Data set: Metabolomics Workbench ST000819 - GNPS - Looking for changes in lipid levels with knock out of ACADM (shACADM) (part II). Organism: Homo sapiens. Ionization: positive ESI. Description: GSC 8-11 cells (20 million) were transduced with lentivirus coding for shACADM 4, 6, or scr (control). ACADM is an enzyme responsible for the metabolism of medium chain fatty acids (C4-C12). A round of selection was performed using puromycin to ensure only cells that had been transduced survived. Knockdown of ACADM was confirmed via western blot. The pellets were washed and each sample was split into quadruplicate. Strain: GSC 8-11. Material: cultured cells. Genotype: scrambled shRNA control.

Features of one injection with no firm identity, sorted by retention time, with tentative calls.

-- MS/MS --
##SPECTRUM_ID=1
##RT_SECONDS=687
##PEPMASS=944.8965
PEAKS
- mz:565.5540 | h:1
- mz:575.5017 | h:6 | label:C37H67O4+
- mz:577.5171 | h:1
- mz:591.5694 | h:1
- mz:593.5841 | h:6 | label:C39H77O3+
- mz:601.5182 | h:2
- mz:603.5318 | h:1
- mz:615.5715 | h:1
- mz:619.6017 | h:3 | label:C41H79O3+
- mz:621.6154 | h:7 | label:C41H81O3+
- mz:643.6008 | h:3 | label:C43H79O3+
- mz:645.6143 | h:15 | label:C43H81O3+
- mz:647.6318 | h:20 | label:C43H83O3+
- mz:657.5792 | h:1
- mz:671.6318 | h:47 | label:C45H83O3+
- mz:673.6454 | h:28 | label:C45H85O3+
- mz:699.6622 | h:3 | label:C47H87O3+
- mz:927.8683 | h:17 | label:C61H115O5+ loss of NH3
- mz:944.8936 | h:100 | label:precursor
Best ion formula, uncertain: C61H118NO5+.

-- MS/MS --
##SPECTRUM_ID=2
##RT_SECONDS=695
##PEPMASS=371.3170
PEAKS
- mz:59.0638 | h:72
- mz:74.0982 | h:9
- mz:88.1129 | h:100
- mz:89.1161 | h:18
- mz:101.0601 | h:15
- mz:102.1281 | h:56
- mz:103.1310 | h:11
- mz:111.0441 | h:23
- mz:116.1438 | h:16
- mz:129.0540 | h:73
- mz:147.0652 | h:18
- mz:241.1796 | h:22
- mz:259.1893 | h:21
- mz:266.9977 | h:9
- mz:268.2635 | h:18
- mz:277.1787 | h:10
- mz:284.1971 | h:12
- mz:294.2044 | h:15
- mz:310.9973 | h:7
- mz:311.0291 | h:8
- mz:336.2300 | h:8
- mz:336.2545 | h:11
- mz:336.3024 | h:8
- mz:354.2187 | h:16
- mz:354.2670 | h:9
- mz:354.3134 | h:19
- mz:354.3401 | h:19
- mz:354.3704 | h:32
Best ion formula, uncertain: C22H43O4+.

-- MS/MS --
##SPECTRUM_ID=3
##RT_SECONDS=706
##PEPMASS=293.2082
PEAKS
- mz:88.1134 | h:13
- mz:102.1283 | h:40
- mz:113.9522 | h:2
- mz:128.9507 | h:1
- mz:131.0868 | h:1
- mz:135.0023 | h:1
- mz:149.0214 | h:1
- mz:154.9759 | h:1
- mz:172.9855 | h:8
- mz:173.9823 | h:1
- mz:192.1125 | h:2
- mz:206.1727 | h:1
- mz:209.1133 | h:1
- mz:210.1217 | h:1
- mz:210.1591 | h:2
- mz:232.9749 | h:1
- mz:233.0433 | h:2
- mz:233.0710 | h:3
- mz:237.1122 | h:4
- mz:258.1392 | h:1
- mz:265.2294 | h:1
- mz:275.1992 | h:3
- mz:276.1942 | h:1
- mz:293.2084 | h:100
Best ion formula, uncertain: C16H30NaO3+. This ion alone may not settle the call.

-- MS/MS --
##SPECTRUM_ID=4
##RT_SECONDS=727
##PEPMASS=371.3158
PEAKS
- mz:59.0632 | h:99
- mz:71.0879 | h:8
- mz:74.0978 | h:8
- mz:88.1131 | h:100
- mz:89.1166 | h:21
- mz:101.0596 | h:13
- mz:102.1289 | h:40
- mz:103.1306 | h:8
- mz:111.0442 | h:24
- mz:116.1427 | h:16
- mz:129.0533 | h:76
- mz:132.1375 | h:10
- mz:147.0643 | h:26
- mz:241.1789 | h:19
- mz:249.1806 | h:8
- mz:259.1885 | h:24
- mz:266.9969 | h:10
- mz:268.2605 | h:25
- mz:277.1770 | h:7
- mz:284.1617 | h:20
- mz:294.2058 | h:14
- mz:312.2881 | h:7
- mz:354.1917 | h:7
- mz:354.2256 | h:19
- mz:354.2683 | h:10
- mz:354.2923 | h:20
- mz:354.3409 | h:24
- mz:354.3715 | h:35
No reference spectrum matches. No confident formula. Small ions: 132.1375 C7H18NO+, 116.1427 C7H18N+, 88.1131 C5H14N+.

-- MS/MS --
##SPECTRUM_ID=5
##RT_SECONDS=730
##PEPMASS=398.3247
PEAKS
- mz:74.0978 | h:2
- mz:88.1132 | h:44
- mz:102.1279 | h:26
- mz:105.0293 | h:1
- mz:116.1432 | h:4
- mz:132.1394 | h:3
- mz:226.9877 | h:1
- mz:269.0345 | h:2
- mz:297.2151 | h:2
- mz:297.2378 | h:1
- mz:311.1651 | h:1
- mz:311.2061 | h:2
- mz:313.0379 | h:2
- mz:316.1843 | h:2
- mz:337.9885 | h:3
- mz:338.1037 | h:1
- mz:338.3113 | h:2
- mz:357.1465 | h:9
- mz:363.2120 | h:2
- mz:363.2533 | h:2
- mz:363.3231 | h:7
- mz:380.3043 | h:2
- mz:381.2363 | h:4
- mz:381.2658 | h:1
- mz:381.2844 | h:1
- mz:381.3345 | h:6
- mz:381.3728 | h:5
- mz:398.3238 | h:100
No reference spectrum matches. Candidate ion formulas, none certain: C23H44NO4+ (36% of fragment height). Small ions: 132.1394 C7H18NO+, 116.1432 C7H18N+, 102.1279 C6H16N+, 88.1132 C5H14N+.

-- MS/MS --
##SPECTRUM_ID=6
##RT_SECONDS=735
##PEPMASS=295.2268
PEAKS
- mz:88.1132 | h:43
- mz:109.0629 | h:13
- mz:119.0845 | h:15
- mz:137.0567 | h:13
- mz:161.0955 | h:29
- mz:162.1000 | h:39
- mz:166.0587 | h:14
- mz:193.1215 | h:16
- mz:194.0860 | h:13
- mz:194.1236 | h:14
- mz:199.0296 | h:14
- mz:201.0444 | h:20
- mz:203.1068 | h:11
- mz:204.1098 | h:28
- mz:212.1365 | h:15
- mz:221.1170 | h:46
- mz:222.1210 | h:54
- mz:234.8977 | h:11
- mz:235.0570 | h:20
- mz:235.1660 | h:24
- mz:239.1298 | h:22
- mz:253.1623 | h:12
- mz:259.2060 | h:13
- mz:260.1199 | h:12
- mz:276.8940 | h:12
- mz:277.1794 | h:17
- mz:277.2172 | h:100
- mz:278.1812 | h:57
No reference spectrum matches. No confident formula. Neutral losses: H2O to 277.2172, 2 H2O to 259.2060. Small ions: 88.1132 C5H14N+.

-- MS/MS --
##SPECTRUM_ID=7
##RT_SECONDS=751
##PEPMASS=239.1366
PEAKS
- mz:59.0516 | h:3
- mz:77.0404 | h:3
- mz:80.9484 | h:3
- mz:84.0811 | h:5 | label:C5H10N+
- mz:88.1133 | h:5
- mz:89.0612 | h:2
- mz:89.1175 | h:4
- mz:102.1287 | h:5 | label:C6H16N+
- mz:105.0341 | h:14 | label:C7H5O+
- mz:110.0244 | h:2 | label:C5H4NO2+
- mz:116.1428 | h:9
- mz:127.0510 | h:4 | label:C5H7N2O2+
- mz:128.0359 | h:2
- mz:133.0866 | h:2
- mz:152.0687 | h:2
- mz:154.0873 | h:3 | label:C8H12NO2+ loss of C4H7NO
- mz:155.0440 | h:3 | label:C6H7N2O3+ loss of C6H12
- mz:155.0917 | h:3
- mz:160.9845 | h:2
- mz:163.0748 | h:31 | label:C10H11O2+ loss of C2H8N2O
- mz:169.0964 | h:2 | label:C8H13N2O2+ loss of C4H6O
- mz:170.0804 | h:3 | label:C8H12NO3+ loss of C4H7N
- mz:180.9777 | h:2
- mz:197.0932 | h:11 | label:C9H13N2O3+ loss of C3H6
- mz:197.1347 | h:4
- mz:221.1541 | h:3
- mz:222.1568 | h:3
- mz:239.1394 | h:100 | label:precursor
Best ion formula, uncertain: C12H19N2O3+. This spectrum alone may not be enough to confirm it. (p = 0.53).
Ranked candidates for C12H15NO3 [M+NH4]+: Carbofuran, CNC(=O)Oc1cccc2c1OC(C)(C)C2 (16%); not listed (84%)

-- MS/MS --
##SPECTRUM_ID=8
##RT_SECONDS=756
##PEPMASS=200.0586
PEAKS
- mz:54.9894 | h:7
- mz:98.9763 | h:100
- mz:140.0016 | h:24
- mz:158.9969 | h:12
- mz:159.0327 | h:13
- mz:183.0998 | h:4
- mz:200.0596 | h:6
Reads as calcium adduct ion (CaC7H14NO3+). (p = 0.58)

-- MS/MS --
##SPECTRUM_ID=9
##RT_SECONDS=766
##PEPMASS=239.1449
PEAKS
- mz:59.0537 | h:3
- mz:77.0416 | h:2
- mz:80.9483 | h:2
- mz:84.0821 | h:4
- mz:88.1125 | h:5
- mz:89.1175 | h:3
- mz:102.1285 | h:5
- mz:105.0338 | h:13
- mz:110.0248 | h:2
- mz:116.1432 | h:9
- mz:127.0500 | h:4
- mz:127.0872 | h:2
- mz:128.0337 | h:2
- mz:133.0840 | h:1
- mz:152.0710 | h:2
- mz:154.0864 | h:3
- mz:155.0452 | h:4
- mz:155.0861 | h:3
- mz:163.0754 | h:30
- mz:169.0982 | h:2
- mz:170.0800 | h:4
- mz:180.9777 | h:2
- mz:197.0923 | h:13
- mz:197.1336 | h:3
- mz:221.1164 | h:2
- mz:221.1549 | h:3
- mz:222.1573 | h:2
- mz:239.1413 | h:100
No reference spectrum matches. No confident formula. Neutral losses: C2H2O to 197.1336. Small ions: 155.0861 C12H11+, 102.1285 C6H16N+.

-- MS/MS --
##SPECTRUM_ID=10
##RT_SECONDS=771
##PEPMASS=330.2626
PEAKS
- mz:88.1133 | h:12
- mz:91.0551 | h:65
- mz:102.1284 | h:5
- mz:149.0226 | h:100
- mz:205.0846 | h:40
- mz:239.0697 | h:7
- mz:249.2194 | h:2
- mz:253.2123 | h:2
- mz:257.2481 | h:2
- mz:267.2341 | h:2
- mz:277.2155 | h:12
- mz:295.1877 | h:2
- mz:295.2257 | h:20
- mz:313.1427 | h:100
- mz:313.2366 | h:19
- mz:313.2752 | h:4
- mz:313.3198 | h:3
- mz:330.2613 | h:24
The ion is C18H36NO4+.

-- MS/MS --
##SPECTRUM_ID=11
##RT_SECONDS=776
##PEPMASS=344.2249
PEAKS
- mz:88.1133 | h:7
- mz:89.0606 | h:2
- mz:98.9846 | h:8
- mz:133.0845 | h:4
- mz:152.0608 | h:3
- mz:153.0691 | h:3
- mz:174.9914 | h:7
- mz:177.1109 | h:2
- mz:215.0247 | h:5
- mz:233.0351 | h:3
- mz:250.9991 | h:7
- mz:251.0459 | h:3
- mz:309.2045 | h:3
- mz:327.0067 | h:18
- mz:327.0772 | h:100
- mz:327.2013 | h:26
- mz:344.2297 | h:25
Best ion formula, uncertain: C14H34NO8+. This spectrum alone may not be enough to confirm it. Some main peaks are unassigned, so the spectrum may be mixed.

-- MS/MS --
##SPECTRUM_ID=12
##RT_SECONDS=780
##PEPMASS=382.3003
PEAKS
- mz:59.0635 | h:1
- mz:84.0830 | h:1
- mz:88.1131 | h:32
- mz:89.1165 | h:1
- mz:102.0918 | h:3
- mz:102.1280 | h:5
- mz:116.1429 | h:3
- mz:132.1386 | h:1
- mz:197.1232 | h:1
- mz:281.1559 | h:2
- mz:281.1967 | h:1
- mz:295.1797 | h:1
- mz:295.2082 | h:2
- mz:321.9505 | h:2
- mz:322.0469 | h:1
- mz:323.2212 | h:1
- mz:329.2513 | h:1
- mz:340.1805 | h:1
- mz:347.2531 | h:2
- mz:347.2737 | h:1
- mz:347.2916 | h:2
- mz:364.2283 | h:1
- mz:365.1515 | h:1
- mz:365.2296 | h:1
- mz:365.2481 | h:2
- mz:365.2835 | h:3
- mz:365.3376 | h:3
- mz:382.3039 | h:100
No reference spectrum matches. No confident formula. Small ions: 116.1429 C7H18N+, 102.1280 C6H16N+, 102.0918 C5H12NO+, 88.1131 C5H14N+.

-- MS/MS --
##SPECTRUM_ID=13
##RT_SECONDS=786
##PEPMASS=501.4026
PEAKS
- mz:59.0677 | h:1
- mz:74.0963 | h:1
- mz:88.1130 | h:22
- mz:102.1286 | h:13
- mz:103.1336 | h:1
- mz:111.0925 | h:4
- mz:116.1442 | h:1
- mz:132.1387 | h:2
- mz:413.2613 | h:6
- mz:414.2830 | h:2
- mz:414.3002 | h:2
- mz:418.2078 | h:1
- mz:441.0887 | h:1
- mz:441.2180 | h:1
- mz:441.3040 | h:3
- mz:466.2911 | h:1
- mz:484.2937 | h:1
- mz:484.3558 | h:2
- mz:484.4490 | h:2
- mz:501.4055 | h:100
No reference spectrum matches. Candidate ion formulas, none certain: C31H53N2O3+ (50% of fragment height). Small ions: 132.1387 C7H18NO+, 116.1442 C7H18N+, 111.0925 C6H11N2+, 102.1286 C6H16N+, 88.1130 C5H14N+.

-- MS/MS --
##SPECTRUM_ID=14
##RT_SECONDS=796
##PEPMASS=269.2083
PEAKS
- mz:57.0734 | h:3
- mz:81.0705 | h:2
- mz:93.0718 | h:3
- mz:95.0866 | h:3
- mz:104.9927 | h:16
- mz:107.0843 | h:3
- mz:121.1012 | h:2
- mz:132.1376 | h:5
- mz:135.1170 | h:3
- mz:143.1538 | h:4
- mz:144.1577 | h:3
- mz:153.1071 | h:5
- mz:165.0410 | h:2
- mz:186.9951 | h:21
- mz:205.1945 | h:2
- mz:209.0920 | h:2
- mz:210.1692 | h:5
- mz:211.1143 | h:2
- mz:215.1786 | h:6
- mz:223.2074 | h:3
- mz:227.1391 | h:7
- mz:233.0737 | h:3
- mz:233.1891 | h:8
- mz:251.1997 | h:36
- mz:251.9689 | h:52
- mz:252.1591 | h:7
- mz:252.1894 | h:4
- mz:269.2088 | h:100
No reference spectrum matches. No confident formula. Small ions: 132.1376 C7H18NO+.

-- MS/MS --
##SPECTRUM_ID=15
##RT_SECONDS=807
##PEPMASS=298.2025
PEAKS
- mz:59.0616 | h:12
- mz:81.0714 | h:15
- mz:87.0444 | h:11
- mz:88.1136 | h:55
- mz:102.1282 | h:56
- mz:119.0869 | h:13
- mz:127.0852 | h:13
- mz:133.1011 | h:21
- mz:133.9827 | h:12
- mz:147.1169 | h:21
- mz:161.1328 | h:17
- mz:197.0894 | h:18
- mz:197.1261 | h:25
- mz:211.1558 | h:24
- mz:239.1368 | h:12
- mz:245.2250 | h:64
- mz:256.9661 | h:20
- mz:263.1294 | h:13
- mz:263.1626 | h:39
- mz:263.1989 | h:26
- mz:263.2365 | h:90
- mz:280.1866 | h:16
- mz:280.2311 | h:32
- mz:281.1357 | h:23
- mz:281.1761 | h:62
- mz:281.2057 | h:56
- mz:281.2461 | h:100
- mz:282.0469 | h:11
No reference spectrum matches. No confident formula. Neutral losses: NH3 to 281.1761. Small ions: 161.1328 C12H17+, 147.1169 C11H15+, 133.1011 C10H13+, 102.1282 C6H16N+, 87.0444 C4H7O2+.

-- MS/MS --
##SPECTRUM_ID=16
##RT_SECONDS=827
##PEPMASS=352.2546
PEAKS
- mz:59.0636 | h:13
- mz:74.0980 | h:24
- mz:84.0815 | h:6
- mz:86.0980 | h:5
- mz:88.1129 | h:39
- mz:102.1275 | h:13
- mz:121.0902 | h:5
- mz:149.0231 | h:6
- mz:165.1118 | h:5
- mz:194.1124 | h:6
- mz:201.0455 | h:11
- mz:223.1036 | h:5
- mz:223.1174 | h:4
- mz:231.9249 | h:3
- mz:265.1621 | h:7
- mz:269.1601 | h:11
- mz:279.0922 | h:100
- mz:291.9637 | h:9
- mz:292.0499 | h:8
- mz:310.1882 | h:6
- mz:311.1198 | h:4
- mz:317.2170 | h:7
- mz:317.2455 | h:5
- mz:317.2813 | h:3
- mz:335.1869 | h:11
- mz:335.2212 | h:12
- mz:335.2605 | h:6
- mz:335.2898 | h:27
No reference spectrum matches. No confident formula. Small ions: 102.1275 C6H16N+, 88.1129 C5H14N+, 84.0815 C5H10N+.

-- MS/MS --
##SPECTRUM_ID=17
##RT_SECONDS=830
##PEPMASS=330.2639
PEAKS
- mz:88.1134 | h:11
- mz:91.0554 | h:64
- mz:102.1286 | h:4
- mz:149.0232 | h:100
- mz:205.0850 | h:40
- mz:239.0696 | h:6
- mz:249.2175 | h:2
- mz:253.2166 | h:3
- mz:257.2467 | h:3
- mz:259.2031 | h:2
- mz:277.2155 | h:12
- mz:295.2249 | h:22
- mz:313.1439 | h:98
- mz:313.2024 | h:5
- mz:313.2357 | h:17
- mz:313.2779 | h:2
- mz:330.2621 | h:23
The ion is C18H36NO4+.

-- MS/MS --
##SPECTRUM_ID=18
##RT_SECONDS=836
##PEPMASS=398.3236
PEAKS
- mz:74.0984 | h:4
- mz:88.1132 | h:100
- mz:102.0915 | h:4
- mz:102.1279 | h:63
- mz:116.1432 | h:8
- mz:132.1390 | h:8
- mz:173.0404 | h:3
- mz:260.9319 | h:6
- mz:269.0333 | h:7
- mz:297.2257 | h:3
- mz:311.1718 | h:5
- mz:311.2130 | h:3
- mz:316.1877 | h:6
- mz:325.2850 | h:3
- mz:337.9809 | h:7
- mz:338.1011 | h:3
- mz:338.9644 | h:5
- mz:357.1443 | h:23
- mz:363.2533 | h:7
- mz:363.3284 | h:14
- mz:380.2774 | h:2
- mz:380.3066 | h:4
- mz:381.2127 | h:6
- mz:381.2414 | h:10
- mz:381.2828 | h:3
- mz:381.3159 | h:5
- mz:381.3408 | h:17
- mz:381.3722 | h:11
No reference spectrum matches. No confident formula. Small ions: 132.1390 C7H18NO+, 116.1432 C7H18N+, 102.1279 C6H16N+.

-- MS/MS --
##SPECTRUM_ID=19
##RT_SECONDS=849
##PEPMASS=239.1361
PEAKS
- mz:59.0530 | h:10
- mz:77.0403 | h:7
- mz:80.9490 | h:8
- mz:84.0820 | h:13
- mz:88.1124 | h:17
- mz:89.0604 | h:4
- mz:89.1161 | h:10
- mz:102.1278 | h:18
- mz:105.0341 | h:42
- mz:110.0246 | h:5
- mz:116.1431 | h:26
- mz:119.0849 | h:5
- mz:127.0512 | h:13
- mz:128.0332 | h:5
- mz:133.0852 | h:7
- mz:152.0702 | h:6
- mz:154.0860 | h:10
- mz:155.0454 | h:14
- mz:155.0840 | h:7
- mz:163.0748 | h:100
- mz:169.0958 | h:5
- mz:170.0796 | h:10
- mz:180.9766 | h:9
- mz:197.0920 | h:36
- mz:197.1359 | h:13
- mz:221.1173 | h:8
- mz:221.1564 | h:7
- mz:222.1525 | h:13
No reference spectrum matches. No confident formula. Small ions: 116.1431 C7H18N+, 102.1278 C6H16N+, 88.1124 C5H14N+.
